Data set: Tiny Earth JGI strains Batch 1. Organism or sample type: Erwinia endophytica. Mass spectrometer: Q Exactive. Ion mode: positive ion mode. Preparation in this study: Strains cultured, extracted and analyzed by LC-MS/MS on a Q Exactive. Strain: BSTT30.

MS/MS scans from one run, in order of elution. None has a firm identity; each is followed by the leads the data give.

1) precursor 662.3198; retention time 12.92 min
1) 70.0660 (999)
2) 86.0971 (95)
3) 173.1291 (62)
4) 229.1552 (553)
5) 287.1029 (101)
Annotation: By mass alone: 173.1291 C8H17N2O2+, 86.0971 C5H12N+. No confident formula. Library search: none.

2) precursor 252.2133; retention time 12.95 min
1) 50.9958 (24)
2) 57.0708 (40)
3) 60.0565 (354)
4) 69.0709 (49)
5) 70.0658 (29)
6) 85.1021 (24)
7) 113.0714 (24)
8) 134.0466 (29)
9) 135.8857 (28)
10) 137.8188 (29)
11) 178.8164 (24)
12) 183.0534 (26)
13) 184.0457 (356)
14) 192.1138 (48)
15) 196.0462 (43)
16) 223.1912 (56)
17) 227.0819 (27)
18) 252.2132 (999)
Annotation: No confident formula. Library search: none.

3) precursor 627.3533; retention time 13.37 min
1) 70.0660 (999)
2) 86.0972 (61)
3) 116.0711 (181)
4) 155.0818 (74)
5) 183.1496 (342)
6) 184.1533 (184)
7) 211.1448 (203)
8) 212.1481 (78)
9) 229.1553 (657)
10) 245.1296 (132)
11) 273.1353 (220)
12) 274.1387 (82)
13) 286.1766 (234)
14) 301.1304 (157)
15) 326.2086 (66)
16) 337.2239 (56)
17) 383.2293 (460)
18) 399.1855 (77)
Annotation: Likely Isoleucine, L-prolyl-phenylalanyl-prolylglycyl-prolyl-, CCC(C)C(NC(=O)C1CCCN1C(=O)CNC(=O)C1CCCN1C(=O)C(Cc1ccccc1)NC(=O)C1CCCN1)C(=O)O or a close isomer (C32H46N6O7, [M+H]+). Likely class: Polypeptides.
Ranked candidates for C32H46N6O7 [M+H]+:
Isoleucine, L-prolyl-phenylalanyl-prolylglycyl-prolyl-, CCC(C)C(NC(=O)C1CCCN1C(=O)CNC(=O)C1CCCN1C(=O)C(Cc1ccccc1)NC(=O)C1CCCN1)C(=O)O: 70%
something else: 30%

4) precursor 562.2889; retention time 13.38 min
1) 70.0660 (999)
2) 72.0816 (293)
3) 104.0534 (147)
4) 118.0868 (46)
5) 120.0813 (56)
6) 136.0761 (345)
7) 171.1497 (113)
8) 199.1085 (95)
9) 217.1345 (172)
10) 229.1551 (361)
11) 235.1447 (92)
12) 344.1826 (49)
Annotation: By mass alone: 171.1497 C9H19N2O+, 136.0761 C8H10NO+, 120.0813 C8H10N+. Often a marker: 136.0761 (tyrosine immonium); isomers are possible. No confident formula. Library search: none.

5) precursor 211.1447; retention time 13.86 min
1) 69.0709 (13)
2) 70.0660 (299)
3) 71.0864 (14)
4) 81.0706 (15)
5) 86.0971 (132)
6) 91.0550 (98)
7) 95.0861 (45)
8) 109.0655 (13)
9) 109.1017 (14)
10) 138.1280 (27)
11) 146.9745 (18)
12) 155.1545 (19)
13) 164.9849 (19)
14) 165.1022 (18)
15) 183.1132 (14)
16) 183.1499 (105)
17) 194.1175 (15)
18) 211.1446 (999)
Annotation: Precursor loses CO to 183.1499. Likely Cyclo(proline-leucine), CC(C)CC1NC(=O)C2CCCN2C1=O or a close isomer (C11H18N2O2, [M+H]+). Likely class: Carboxylic acids and derivatives.
Ranked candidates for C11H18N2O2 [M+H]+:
Cyclo(proline-leucine), CC(C)CC1NC(=O)C2CCCN2C1=O: 78%
CC(C)CC1C(=O)NC2CCCN2C1=O: 6%
something else: 16%

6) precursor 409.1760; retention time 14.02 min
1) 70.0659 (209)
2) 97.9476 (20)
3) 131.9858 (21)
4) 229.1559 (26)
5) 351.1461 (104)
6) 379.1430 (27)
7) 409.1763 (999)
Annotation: Best ion formula, uncertain: C21H26N2NaO5+. Another ion of the same compound would help confirm this.

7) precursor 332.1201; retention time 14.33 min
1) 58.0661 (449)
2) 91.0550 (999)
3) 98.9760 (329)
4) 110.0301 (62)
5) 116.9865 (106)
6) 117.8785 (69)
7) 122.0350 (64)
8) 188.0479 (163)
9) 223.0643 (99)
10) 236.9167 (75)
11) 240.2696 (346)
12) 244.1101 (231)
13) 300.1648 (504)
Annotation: By mass alone: 122.0350 C5H4N3O+, 91.0550 C7H7+. Often a marker: 91.0550 (benzyl or tropylium); isomers are possible. No confident formula. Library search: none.

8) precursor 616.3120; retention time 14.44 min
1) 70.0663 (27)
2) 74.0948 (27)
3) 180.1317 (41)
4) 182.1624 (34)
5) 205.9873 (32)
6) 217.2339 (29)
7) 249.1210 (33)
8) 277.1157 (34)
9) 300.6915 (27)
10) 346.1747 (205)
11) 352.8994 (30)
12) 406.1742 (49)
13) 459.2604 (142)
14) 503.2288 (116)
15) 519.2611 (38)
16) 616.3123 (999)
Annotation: Best ion formula, uncertain: C32H43N5NaO6+.

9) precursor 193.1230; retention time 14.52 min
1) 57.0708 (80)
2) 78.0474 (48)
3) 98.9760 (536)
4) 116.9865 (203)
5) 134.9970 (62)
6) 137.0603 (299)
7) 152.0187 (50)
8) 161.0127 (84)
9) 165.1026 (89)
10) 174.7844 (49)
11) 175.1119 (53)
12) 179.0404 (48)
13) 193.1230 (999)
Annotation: Precursor loses C4H8 to 137.0603. Best ion formula, uncertain: C12H17O2+. May be an in-source fragment.

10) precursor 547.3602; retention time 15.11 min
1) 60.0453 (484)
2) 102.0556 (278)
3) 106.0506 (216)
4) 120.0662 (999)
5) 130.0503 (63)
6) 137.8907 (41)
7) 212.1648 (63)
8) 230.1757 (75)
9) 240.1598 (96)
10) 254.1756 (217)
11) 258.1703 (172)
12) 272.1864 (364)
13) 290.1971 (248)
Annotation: Best ion formula, uncertain: C27H51N2O9+.

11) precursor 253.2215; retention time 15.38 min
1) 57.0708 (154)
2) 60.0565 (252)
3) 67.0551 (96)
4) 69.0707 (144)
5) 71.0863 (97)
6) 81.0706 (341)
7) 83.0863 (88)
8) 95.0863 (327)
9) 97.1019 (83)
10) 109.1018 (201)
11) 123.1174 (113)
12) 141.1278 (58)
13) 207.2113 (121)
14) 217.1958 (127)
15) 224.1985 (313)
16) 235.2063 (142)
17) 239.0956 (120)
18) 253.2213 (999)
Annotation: No confident formula. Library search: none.

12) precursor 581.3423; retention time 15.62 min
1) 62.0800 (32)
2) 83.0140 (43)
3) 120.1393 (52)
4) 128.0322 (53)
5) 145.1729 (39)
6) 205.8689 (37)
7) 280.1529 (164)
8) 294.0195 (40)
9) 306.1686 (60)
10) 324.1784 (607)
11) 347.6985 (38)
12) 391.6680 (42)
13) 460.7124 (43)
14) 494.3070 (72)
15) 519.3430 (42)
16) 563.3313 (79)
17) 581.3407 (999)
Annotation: Precursor loses H2O to 563.3313. Best ion formula, uncertain: C28H50N2NaO9+.

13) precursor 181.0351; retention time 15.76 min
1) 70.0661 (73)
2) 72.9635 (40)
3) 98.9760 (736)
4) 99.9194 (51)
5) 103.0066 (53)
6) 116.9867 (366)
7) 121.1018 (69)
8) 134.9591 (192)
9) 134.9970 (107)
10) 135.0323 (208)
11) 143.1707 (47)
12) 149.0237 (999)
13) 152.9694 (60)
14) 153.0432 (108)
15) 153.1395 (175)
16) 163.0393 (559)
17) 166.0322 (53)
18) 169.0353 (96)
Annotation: No confident formula. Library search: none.

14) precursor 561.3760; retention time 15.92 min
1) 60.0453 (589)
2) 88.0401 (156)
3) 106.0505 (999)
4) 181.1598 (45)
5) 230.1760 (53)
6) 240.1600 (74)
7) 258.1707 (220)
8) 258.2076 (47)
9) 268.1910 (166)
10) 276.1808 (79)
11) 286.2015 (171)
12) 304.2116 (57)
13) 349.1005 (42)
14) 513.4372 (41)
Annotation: Ion C28H53N2O9+, likely [M+H]+ of C28H52N2O9; structure open.
Ranked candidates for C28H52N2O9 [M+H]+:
CCCCCCCCCC(O)CC(=O)NC(CO)C(=O)OC(CCCCCCC)CC(=O)NC(CO)C(=O)O (in silico): 17%
something else: 83%

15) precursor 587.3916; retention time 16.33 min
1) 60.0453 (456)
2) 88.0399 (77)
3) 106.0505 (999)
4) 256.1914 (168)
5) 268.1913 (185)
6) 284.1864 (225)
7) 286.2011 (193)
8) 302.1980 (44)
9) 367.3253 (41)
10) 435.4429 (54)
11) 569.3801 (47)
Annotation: By mass alone: 106.0505 C3H8NO3+, 88.0399 C3H6NO2+. No confident formula. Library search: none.

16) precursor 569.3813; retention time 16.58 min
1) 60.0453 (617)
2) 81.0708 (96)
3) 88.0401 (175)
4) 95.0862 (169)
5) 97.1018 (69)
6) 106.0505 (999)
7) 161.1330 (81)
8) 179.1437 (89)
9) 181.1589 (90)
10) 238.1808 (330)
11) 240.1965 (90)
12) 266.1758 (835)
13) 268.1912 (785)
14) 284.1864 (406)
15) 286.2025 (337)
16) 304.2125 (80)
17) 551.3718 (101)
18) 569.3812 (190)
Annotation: Precursor loses H2O to 551.3718. Best ion formula, uncertain: C30H53N2O8+.

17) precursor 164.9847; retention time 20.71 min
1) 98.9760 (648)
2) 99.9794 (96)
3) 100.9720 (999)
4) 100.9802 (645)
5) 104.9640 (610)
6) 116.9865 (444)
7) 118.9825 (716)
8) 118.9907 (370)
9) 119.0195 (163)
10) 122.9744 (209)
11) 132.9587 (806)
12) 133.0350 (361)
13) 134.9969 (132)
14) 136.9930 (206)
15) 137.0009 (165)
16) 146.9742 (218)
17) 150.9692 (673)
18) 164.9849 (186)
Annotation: Likely inorganic or metal-containing ion.
